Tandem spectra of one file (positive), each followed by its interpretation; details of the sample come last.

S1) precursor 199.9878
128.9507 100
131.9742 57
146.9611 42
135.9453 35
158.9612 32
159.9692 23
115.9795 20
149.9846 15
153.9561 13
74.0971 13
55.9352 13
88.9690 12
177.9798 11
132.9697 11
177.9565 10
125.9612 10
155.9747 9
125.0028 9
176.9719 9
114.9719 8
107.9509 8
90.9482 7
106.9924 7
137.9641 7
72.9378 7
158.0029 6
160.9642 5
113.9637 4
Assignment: Likely inorganic or metal-containing ion. Observed at 2.3 min.

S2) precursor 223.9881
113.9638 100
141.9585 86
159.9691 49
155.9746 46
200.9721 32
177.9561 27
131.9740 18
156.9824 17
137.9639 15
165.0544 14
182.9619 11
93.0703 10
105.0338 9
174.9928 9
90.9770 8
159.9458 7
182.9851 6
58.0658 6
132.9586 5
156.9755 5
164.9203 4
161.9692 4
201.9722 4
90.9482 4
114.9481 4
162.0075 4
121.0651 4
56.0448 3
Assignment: Likely inorganic or metal-containing ion. Observed at 2.4 min.

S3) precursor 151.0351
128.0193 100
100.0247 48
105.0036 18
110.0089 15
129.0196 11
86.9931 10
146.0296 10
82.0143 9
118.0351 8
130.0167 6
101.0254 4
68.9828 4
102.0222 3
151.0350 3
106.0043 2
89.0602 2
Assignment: Likely magnesium adduct ion: MgC5H7N2O2+. Observed at 2.4 min.

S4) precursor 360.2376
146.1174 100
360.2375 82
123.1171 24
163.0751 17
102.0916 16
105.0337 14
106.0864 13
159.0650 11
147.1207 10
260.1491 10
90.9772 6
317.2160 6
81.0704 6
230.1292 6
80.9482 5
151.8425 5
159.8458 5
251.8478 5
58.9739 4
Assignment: Best ion formula, uncertain: C18H34NO6+. A better scan would help confirm this. Observed at 2.4 min.
Peak assignments: 360.2375 precursor | 260.1491 C12H22NO5+ | 163.0751 C10H11O2+ | 159.0650 C7H11O4+ | 146.1174 C7H16NO2+ | 123.1171 C9H15+ | 106.0864 C4H12NO2+ | 105.0337 C7H5O+ | 102.0916 C5H12NO+ | 81.0704 C6H9+
Possible structures for C18H33NO6 [M+H]+ (probability): CC(C)(O)CON1C(C)(C)CC(OC(=O)CCCC(=O)O)CC1(C)C (0.08) | COC(=O)CCC(=O)OC1CC(C)(C)N(OCC(C)(C)O)C(C)(C)C1 (0.03) | CC1(C)CC(O)CC(C)(C)N1CCOC(=O)CCCC(=O)OCCO (in silico) (0.03) | not listed (0.86)

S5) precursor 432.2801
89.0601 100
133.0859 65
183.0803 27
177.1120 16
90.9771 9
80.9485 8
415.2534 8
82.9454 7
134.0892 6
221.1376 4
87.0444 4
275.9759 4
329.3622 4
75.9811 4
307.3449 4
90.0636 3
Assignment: [M+NH4]+ of C18H38O10, probably Nonaethylene glycol, OCCOCCOCCOCCOCCOCCOCCOCCOCCO. Observed at 2.4 min.
Peak assignments: 415.2534 C18H39O10+ loss of NH3 | 221.1376 C10H21O5+ | 183.0803 C13H11O+ | 177.1120 C8H17O4+ | 133.0859 C6H13O3+ | 89.0601 C4H9O2+ | 87.0444 C4H7O2+
Possible structures for C18H38O10 [M+NH4]+ (probability): Nonaethylene glycol, OCCOCCOCCOCCOCCOCCOCCOCCOCCO (0.85) | not listed (0.15)

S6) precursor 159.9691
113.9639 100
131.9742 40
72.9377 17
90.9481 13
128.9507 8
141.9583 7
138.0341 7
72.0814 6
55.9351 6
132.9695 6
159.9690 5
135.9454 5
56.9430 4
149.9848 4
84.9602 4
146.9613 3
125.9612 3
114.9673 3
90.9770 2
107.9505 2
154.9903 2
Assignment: Likely inorganic or metal-containing ion. Observed at 2.4 min.

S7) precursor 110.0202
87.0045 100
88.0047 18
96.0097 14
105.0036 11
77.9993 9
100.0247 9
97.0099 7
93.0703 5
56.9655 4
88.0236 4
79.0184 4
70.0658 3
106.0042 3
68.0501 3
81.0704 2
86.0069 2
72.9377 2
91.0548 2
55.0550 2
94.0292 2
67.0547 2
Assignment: Likely magnesium adduct ion: MgC2H4N3O+. Observed at 2.4 min.

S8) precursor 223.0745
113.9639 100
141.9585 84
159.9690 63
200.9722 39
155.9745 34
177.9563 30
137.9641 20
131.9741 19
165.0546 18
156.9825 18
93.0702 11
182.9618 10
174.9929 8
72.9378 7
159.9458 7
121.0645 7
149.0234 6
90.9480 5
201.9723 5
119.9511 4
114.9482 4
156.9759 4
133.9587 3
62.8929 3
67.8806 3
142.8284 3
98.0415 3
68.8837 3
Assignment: Small ions: 121.0645 C8H9O+, 93.0702 C7H9+. Observed at 2.3 min.

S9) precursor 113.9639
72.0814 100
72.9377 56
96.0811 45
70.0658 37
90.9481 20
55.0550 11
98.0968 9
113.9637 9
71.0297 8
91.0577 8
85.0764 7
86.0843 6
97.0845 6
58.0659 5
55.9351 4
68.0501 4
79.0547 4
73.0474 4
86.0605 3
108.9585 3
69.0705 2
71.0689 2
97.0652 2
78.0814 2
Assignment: Likely iron adduct ion: FeC2H4NO+. A better scan would help confirm this. Observed at 2.5 min.

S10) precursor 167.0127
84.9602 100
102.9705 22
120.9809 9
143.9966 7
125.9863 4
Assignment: Likely inorganic or metal-containing ion. Observed at 2.5 min.

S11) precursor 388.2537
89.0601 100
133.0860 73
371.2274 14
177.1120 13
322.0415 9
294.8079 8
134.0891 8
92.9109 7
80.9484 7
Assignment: [M+NH4]+ of C16H34O9, probably Octaethylene glycol, OCCOCCOCCOCCOCCOCCOCCOCCO. Observed at 2.3 min.
Peak assignments: 371.2274 C16H35O9+ loss of NH3 | 177.1120 C8H17O4+ | 133.0860 C6H13O3+ | 89.0601 C4H9O2+
Possible structures for C16H34O9 [M+NH4]+ (probability): Octaethylene glycol, OCCOCCOCCOCCOCCOCCOCCOCCO (0.89) | not listed (0.11)

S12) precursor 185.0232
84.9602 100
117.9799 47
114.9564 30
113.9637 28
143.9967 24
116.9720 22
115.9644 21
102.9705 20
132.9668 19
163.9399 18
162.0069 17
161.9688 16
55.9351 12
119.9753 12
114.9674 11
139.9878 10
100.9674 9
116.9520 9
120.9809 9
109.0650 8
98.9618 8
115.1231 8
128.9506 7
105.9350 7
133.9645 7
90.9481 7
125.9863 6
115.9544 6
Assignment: Likely inorganic or metal-containing ion. Observed at 2.4 min.

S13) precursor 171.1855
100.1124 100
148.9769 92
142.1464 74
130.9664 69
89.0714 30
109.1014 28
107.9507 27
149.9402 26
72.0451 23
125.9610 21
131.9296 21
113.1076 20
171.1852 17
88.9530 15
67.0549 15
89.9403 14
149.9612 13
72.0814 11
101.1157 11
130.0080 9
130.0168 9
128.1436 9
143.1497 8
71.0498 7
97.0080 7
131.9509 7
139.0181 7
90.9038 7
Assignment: The ion is C10H23N2+. A better scan would help confirm this. Much of the strong signal is not assigned to this ion. Observed at 2.3 min.

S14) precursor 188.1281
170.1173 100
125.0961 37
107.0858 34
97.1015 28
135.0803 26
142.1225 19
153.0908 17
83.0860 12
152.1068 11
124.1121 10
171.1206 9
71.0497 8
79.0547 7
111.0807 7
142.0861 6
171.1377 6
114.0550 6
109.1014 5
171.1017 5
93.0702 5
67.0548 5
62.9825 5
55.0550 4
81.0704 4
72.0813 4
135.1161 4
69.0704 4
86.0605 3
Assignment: [M+H]+ of C9H17NO3; best candidate, uncertain: 9-amino-9-oxononanoic acid, NC(=O)CCCCCCCC(=O)O. Observed at 2.5 min.
Peak assignments: 171.1017 C9H15O3+ loss of NH3 | 170.1173 C9H16NO2+ loss of H2O | 153.0908 C9H13O2+ loss of H2O + NH3 | 152.1068 C9H14NO+ loss of 2 H2O | 142.1225 C8H16NO+ loss of CH2O2 | 142.0861 C7H12NO2+ loss of C2H6O | 135.0803 C9H11O+ loss of 2 H2O + NH3 | 125.0961 C8H13O+ loss of CH5NO2 | 124.1121 C8H14N+ loss of CH2O2 + H2O | 114.0550 C5H8NO2+ loss of C4H10O | 111.0807 C7H11O+ loss of C2H7NO2 | 109.1014 C8H13+ loss of CH5NO3 | 107.0858 C8H11+ loss of CH7NO3 | 97.1015 C7H13+ loss of C2H5NO3 | 93.0702 C7H9+ loss of C2H9NO3 | 83.0860 C6H11+ | 79.0547 C6H7+ | 71.0497 C4H7O+ | 67.0548 C5H7+ | 55.0550 C4H7+
Possible structures for C9H17NO3 [M+H]+ (probability): 9-amino-9-oxononanoic acid, NC(=O)CCCCCCCC(=O)O (0.51) | 8-amino-7-oxononanoic acid, CC(N)C(=O)CCCCCC(=O)O (0.07) | 8-amino-2-methyl-8-oxooctanoic acid, CC(CCCCCC(N)=O)C(=O)O (0.05) | not listed (0.37)

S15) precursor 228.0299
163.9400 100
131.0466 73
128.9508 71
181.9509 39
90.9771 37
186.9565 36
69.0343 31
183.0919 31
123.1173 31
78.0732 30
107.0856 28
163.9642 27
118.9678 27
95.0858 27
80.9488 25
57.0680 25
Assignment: No annotation. Observed at 2.3 min.

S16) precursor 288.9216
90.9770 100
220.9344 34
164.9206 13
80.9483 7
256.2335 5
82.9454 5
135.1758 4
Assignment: Likely inorganic or metal-containing ion. Observed at 2.4 min.

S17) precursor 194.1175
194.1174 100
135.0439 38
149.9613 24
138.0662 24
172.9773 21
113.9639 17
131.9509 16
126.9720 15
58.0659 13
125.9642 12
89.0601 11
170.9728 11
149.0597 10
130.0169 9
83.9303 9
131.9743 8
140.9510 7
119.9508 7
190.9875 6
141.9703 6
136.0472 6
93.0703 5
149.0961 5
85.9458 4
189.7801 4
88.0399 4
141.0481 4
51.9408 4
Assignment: The ion is C11H16NO2+. A better scan would help confirm this. Observed at 2.4 min.

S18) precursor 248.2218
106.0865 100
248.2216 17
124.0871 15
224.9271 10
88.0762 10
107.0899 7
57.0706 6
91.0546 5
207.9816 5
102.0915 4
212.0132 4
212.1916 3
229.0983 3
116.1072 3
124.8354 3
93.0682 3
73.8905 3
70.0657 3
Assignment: Likely formula C13H29NO3 ([M+H]+, ion C13H30NO3+). Likely class: Organonitrogen compounds. Observed at 2.3 min.
Peak assignments: 248.2216 precursor | 106.0865 C4H12NO2+ | 102.0915 C5H12NO+ | 91.0546 C7H7+ | 88.0762 C4H10NO+ | 57.0706 C4H9+

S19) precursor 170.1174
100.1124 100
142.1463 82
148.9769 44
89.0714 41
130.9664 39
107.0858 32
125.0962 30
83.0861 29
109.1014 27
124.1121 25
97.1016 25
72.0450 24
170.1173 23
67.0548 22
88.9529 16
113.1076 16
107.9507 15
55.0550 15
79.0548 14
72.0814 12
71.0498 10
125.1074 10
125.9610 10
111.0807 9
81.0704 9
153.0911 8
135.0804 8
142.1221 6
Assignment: Best ion formula, uncertain: C9H16NO2+. Observed at 2.5 min.
Peak assignments: 170.1173 precursor | 153.0911 C9H13O2+ loss of NH3 | 142.1221 C8H16NO+ loss of CO | 135.0804 C9H11O+ loss of H2O + NH3 | 125.0962 C8H13O+ loss of CH3NO | 124.1121 C8H14N+ loss of CH2O2 | 111.0807 C7H11O+ loss of C2H5NO | 109.1014 C8H13+ loss of CH3NO2 | 107.0858 C8H11+ loss of CH5NO2 | 100.1124 C6H14N+ loss of C3H2O2 | 97.1016 C7H13+ loss of C2H3NO2 | 83.0861 C6H11+ loss of C3H5NO2 | 81.0704 C6H9+ loss of C3H7NO2 | 79.0548 C6H7+ loss of C3H9NO2 | 72.0814 C4H10N+ loss of C5H6O2 | 72.0450 C3H6NO+ loss of C6H10O | 71.0498 C4H7O+ loss of C5H9NO | 67.0548 C5H7+ | 55.0550 C4H7+

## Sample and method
Organism: Homo sapiens
Mass spectrometer: Q Exactive
Sample metadata: material: blood plasma
Data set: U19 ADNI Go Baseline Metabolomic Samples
Tags: plasma
